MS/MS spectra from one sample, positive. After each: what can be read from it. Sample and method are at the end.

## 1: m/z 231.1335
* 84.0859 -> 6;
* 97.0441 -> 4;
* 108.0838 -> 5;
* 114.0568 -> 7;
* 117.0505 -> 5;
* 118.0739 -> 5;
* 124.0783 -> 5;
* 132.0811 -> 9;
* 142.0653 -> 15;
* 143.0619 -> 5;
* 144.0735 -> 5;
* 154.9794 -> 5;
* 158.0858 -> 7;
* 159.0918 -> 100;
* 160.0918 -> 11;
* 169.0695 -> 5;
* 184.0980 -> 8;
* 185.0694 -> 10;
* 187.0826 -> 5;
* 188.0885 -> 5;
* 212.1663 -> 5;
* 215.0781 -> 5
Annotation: Ion formula probably C10H19N2O4+. (p = 0.52). Eluted at 0.6 min.
Peak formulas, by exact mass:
159.0918 C10H11N2+ loss of H8O4
142.0653 C10H8N+ loss of H11NO4
132.0811 C9H10N+ loss of CH9NO4

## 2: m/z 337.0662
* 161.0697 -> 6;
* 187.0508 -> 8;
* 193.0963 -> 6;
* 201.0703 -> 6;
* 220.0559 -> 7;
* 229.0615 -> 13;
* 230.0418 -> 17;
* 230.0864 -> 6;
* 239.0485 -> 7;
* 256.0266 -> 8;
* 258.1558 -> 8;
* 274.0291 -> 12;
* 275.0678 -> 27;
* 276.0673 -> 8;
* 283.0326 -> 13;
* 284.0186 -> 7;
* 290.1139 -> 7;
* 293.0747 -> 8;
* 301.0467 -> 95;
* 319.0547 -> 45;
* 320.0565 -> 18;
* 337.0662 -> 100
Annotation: Ion formula probably C14H13N2O8+. (p = 0.87). Eluted at 0.7 min.
Peak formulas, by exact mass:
337.0662 precursor
319.0547 C14H11N2O7+ loss of H2O
301.0467 C14H9N2O6+ loss of 2 H2O
283.0326 C11H9NO8+•
275.0678 C13H11N2O5+ loss of CH2O3
230.0418 C9H10O7+•
229.0615 C12H9N2O3+ loss of C2H4O5
187.0508 C10H7N2O2+ loss of C4H6O6

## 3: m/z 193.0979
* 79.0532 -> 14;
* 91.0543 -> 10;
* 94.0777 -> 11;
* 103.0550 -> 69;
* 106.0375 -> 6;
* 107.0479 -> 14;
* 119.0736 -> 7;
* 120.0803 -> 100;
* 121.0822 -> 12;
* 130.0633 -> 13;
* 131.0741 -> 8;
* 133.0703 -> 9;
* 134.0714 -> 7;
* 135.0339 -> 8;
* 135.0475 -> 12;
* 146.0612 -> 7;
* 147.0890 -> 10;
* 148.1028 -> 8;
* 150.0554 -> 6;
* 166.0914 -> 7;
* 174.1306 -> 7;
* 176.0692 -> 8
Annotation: C10H13N2O2+; most likely C10H12N2O2 as [M+H]+. No structure assigned. A better scan would help confirm this. (p = 0.76). Eluted at 0.7 min.
Structure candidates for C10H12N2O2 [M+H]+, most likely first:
2-(aminomethylideneamino)-3-phenylpropanoic acid, NC=NC(Cc1ccccc1)C(=O)O 0.33
none of these 0.67
Peak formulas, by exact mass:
150.0554 C8H8NO2+ loss of C2H5N
120.0803 C8H10N+ loss of C2H3NO2
103.0550 C8H7+ loss of C2H6N2O2
91.0543 C7H7+ loss of C3H6N2O2

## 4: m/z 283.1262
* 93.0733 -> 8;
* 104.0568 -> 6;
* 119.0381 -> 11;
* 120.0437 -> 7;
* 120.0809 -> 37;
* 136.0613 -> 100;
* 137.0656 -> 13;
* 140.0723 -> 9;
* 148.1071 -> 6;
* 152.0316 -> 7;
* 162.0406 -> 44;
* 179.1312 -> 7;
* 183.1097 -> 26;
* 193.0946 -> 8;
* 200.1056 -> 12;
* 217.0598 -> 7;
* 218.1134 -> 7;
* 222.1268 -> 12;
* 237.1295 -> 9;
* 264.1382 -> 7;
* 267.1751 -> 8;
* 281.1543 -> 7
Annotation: Tentatively gamma-Glutamylleucine, CC(C)CC(NC(=O)CCC(N)C(=O)O)C(=O)O or a related isomer (C11H20N2O5, [M+Na]+). Class: Carboxylic acids and derivatives. This ion alone may not settle the call. (p = 0.56). Eluted at 1.0 min.
Peak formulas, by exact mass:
193.0946 C8H14N2NaO2+ loss of C3H6O3
183.1097 C7H16N2NaO2+ loss of C4H4O3
162.0406 C5H8NO5+ loss of C6H12NNa
152.0316 C5H7NNaO3+ loss of C6H13NO2
136.0613 C4H10NO4+ loss of C7H10NNaO
120.0809 C8H10N+ loss of C3H10NNaO5
120.0437 C7H6NO+ loss of C4H14NNaO4

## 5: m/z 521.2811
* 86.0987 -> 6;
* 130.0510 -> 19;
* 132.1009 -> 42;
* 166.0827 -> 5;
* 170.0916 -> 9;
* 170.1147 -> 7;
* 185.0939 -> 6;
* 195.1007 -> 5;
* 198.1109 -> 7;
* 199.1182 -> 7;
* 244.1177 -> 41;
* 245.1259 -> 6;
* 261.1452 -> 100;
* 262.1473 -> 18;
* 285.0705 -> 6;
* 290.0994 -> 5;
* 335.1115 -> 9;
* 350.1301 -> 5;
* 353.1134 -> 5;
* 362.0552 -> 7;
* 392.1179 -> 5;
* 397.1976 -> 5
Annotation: Ion formula probably C22H41N4O10+. (p = 0.52). Eluted at 1.0 min.
Peak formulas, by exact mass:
397.1976 C19H29N2O7+ loss of C3H12N2O3
290.0994 C10H16N3O7+
285.0705 C11H13N2O7+
261.1452 C11H21N2O5+
244.1177 C11H18NO5+
199.1182 C8H15N4O2+
170.0916 C7H12N3O2+
166.0827 C4H12N3O4+

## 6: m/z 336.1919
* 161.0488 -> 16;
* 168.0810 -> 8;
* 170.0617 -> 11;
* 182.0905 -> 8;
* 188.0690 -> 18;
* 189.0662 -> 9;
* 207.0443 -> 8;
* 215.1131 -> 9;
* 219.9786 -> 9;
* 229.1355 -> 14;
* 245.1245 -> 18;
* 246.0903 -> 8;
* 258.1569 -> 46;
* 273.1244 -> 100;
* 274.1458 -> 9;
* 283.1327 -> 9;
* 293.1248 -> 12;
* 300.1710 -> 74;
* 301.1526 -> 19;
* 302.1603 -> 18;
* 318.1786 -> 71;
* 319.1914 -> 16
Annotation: C17H26N3O4+; most likely C17H25N3O4 as [M+H]+. No structure assigned. (p = 0.80). Eluted at 1.8 min.
Structure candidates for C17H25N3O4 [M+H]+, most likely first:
CCCN1C2c3cccc(=O)n3CC1C(O)(CO)C2C(=O)N(C)C (in silico) 0.07
CCCN1C2Cn3c(cccc3=O)C1C(O)(C(=O)N(C)C)C2CO (in silico) 0.06
none of these 0.87
Peak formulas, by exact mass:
300.1710 C17H22N3O2+ loss of 2 H2O
273.1244 C15H17N2O3+ loss of C2H9NO
189.0662 C10H9N2O2+ loss of C7H17NO2
168.0810 C12H10N+ loss of C5H16N2O4

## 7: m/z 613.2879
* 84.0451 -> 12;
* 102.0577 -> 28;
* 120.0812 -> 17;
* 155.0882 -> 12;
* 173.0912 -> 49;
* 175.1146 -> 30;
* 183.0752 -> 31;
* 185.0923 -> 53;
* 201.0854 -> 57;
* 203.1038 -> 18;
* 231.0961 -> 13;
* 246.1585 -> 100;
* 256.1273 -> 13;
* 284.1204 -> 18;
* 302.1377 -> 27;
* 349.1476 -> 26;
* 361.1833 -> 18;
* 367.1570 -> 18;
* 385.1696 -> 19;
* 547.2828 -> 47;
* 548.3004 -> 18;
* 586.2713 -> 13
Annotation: Low-mass fragments fit 120.0812 C8H10N+, 84.0451 C4H6NO+. Possible markers: 120.0812 (phenylalanine immonium). Eluted at 2.9 min.

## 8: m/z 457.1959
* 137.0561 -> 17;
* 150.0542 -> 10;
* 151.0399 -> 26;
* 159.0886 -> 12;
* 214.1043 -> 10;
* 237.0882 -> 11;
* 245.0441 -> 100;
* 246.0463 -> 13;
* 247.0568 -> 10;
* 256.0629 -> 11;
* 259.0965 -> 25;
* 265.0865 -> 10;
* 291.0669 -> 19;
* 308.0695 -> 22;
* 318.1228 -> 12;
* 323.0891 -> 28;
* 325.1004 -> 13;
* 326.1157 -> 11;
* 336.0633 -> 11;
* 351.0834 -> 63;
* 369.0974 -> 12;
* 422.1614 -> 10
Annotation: Ion formula probably C24H29N2O7+. (p = 0.88). Eluted at 2.9 min.
Peak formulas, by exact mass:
422.1614 C24H24NO6+ loss of H2O + NH3
369.0974 C20H17O7+ loss of C4H12N2
326.1157 C19H18O5+•
323.0891 C14H15N2O7+ loss of C10H14
318.1228 C16H18N2O5+•
308.0695 C18H12O5+•
265.0865 C17H13O3+ loss of C7H16N2O4
259.0965 C15H15O4+ loss of C9H14N2O3
247.0568 C8H11N2O7+
245.0441 C13H9O5+
237.0882 C11H13N2O4+
151.0399 C8H7O3+
150.0542 C8H8NO2+
137.0561 C3H9N2O4+

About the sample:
Species: Mus musculus
Instrument: impact
Health: healthy
Extract: methanol-water (1:1)
Method: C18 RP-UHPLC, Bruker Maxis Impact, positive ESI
Material: caecum tissue
Dataset: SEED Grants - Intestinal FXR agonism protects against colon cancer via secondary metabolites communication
Tags: SEED Grants, Mouse, GNPS, Metabolomics
